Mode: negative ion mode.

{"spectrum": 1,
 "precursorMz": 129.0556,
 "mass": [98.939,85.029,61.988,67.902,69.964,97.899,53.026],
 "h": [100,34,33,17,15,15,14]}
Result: Tentative composition C6H9O3-. Some main peaks are unassigned, so the spectrum may be mixed. Eluted at 286 s. CE 35.

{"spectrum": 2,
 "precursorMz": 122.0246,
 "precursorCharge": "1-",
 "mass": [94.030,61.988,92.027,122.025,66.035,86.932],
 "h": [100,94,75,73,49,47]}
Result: Tentative composition C6H4NO2-. A better scan would help confirm this. Eluted at 286 s. CE 35.

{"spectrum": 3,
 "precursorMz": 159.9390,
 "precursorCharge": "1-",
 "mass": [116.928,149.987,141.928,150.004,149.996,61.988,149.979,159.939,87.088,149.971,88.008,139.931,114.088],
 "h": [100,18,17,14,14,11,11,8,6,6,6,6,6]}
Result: Likely inorganic or metal-containing ion. Confidence 0.80. Eluted at 287 s. CE 35.

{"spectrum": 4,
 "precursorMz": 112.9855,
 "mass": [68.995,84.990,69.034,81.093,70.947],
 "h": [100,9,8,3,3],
 "ann": ["CF3- (loss of CO2)","CF3O- (loss of CO)","","",""]}
Result: [M-H]- of C2HF3O2, probably Trifluoroacetic acid, O=C(O)C(F)(F)F. Confidence 0.81. Eluted at 287 s. CE 35.
Chance of each structure for C2HF3O2 [M-H]-: 0.81 Trifluoroacetic acid, O=C(O)C(F)(F)F; 0.19 not listed

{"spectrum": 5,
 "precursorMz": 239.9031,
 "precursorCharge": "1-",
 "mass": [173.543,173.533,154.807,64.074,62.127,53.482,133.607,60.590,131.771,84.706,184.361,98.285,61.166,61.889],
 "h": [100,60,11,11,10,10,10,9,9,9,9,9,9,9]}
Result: Likely iron adduct ion: FeC3H4O7S-. A better scan would help confirm this. Confidence 0.70. Eluted at 288 s. CE 35.

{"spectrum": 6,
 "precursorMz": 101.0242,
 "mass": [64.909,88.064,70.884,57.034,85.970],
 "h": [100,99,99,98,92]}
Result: Tentative composition C4H5O3-. A better scan would help confirm this. Some main peaks are unassigned, so the spectrum may be mixed. The spectrum may be mixed. Eluted at 288 s. CE 35.

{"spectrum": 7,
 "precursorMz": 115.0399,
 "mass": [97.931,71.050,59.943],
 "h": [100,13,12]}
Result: Ion formula C5H7O3-; adduct and structure open. A better scan would help confirm this. Some main peaks are unassigned, so the spectrum may be mixed. The spectrum may be mixed. Eluted at 288 s. CE 35.

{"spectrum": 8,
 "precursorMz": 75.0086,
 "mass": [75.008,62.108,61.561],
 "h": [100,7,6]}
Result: Ion formula C2H3O3-; adduct and structure open. A better scan would help confirm this. Eluted at 289 s. CE 35.

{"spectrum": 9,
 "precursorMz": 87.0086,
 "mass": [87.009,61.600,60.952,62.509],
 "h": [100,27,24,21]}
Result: Tentative composition C3H3O3-. A better scan would help confirm this. Eluted at 290 s. CE 35.

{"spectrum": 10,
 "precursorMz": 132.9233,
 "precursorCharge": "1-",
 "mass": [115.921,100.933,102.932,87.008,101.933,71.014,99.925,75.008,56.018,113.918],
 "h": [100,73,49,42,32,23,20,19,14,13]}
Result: Likely inorganic or metal-containing ion. Confidence 0.80. Eluted at 290 s. CE 35.

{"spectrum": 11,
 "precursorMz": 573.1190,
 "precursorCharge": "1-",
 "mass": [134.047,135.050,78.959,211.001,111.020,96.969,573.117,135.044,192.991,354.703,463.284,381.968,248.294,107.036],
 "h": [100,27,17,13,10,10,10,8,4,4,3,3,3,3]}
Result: [M-H]- of C19H24N7O12P; a weak lead is Nc1ncnc2c1ncn2C1OC(COP(=O)(O)OCC2OC(n3ccc(=O)[nH]c3=O)C(O)C2O)C(O)C1O or something close to it. What was isolated is the M+1 isotope of that ion. Confidence 0.51. Eluted at 290 s. CE 35.

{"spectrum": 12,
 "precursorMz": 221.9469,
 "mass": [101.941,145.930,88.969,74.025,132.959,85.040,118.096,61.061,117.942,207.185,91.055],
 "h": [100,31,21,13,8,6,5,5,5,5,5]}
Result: Likely inorganic or metal-containing ion. Confidence 0.80. Eluted at 291 s. CE 35.

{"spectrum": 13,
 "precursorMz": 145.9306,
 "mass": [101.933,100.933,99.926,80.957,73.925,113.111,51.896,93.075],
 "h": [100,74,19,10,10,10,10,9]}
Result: Likely inorganic or metal-containing ion. Confidence 0.80. Eluted at 292 s. CE 35.

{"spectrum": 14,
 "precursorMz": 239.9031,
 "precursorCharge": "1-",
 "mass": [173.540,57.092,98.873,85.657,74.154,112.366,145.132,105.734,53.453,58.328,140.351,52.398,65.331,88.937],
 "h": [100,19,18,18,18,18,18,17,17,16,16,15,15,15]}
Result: Likely iron adduct ion: FeC3H4O7S-. A better scan would help confirm this. Confidence 0.78. Eluted at 293 s. CE 35.

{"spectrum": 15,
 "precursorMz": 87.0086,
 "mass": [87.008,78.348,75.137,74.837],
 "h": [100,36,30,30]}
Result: Tentative composition C3H3O3-. A better scan would help confirm this. Eluted at 295 s. CE 35.

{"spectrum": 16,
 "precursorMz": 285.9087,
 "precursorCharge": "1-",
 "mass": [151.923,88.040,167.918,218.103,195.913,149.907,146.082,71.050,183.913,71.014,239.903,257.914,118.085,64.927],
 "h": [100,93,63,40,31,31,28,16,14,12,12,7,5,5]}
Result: Likely inorganic or metal-containing ion. Confidence 0.80. Eluted at 295 s. CE 35.

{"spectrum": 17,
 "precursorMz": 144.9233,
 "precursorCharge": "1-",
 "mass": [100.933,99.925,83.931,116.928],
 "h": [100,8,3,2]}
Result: Likely inorganic or metal-containing ion. Confidence 0.80. Eluted at 296 s. CE 35.

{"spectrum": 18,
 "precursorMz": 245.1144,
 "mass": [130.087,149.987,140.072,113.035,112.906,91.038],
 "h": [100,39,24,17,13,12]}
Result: Tentative composition C10H17N2O5-. A better scan would help confirm this. Eluted at 297 s. CE 35.

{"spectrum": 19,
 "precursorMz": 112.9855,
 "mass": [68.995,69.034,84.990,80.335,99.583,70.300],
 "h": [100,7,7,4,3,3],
 "ann": ["CF3- (loss of CO2)","","CF3O- (loss of CO)","","",""]}
Result: [M-H]- of C2HF3O2, probably Trifluoroacetic acid, O=C(O)C(F)(F)F. Likely class: Carboxylic acids and derivatives. Confidence 0.81. Eluted at 298 s. CE 35.
Chance of each structure for C2HF3O2 [M-H]-: 0.81 Trifluoroacetic acid, O=C(O)C(F)(F)F; 0.19 not listed

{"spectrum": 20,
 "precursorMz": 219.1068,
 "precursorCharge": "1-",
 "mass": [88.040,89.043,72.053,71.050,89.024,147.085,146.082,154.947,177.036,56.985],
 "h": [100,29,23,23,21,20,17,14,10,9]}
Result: Likely formula C9H17NO5 ([M-H]-, ion C9H16NO5-). Likely class: Carboxylic acids and derivatives. What was isolated is the M+1 isotope of that ion. Confidence 0.87. Eluted at 298 s. CE 35.

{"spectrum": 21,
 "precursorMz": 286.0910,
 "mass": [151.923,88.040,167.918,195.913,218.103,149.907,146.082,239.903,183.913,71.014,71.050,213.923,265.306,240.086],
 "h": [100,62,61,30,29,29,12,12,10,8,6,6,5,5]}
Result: Ion formula C10H17NNaO7-; adduct and structure open. This ion alone may not settle the call. Some main peaks are unassigned, so the spectrum may be mixed. The spectrum may be mixed. Eluted at 298 s. CE 35.

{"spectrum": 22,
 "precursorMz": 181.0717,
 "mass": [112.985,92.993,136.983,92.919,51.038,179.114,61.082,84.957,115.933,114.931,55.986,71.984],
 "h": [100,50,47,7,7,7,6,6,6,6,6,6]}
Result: Tentative composition C6H13O6-. Some main peaks are unassigned, so the spectrum may be mixed. The spectrum may be mixed. Eluted at 299 s. CE 35.

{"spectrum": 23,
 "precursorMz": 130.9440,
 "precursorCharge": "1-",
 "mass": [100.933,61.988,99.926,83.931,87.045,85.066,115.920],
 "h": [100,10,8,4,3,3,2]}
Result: Likely inorganic or metal-containing ion. Confidence 0.80. Eluted at 300 s. CE 35.

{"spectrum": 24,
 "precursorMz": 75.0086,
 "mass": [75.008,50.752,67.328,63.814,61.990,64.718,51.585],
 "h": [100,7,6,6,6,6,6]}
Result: Ion formula C2H3O3-; adduct and structure open. May be an in-source fragment. Eluted at 300 s. CE 35.

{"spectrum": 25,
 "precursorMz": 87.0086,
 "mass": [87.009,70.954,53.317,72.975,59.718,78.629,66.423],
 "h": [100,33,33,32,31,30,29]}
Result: Tentative composition C3H3O3-. A better scan would help confirm this. Some main peaks are unassigned, so the spectrum may be mixed. Eluted at 300 s. CE 35.

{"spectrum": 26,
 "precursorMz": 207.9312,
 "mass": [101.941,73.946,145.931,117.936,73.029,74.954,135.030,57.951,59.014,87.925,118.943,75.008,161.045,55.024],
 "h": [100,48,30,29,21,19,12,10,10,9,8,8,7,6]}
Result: Likely inorganic or metal-containing ion. Confidence 0.80. Eluted at 300 s. CE 35.

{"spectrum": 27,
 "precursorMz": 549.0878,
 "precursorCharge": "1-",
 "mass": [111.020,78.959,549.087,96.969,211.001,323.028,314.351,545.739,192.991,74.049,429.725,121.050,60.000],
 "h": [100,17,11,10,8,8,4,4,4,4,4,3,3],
 "ann": ["C4H3N2O2-","O3P-","C18H22N4O14P- precursor","H2O4P-","C5H8O7P-","C9H12N2O9P-","","","","","","",""]}
Result: Tentatively Uridylyl-(3',5')-uridine, O=c1ccn(C2OC(COP(=O)(O)OC3C(CO)OC(n4ccc(=O)[nH]c4=O)C3O)C(O)C2O)c(=O)[nH]1 (C18H23N4O14P, [M-H]-). Likely class: Pyrimidine nucleotides. Confidence 0.61. Eluted at 300 s. CE 35.
Chance of each structure for C18H23N4O14P [M-H]-: 0.61 Uridylyl-(3',5')-uridine, O=c1ccn(C2OC(COP(=O)(O)OC3C(CO)OC(n4ccc(=O)[nH]c4=O)C3O)C(O)C2O)c(=O)[nH]1; 0.12 O=c1ccn(C2OC(COP(=O)(O)OC3C(O)C(CO)OC3n3ccc(=O)[nH]c3=O)C(O)C2O)c(=O)[nH]1; 0.03 O=c1ccn(C2OC(COP(=O)(O)OCC3OC(n4ccc(=O)[nH]c4=O)C(O)C3O)C(O)C2O)c(=O)[nH]1; 0.24 not listed

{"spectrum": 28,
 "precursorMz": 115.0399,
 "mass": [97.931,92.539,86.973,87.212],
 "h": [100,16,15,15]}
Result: Ion formula C5H7O3-; adduct and structure open. A better scan would help confirm this. Some main peaks are unassigned, so the spectrum may be mixed. The spectrum may be mixed. Eluted at 301 s. CE 35.

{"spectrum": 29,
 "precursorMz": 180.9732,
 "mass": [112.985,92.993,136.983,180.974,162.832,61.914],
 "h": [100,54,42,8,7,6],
 "ann": ["C2F3O2- (loss of CHNaO2)","","C2HF3NaO2- (loss of CO2)","C3HF3NaO4- precursor","",""]}
Result: Tentatively Trifluoroacetic acid, O=C(O)C(F)(F)F (C2HF3O2, [M-H+HCOONa]-). This ion alone may not settle the call. Confidence 0.69. Eluted at 302 s. CE 35.

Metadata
Sample origin: Homo sapiens
Acquired on: Thermo Fusion Tribrid Orbitrap
Clinical group: ulcerative colitis
Material: colon biopsy
Treatment: after FMT-AID
Run details: factor: Post-FMT; chromatography: Reversed phase; ACQUITY UPLC CSH C18 (100 x 1 mm, 1.7 um); sample source: Biopsy
Title: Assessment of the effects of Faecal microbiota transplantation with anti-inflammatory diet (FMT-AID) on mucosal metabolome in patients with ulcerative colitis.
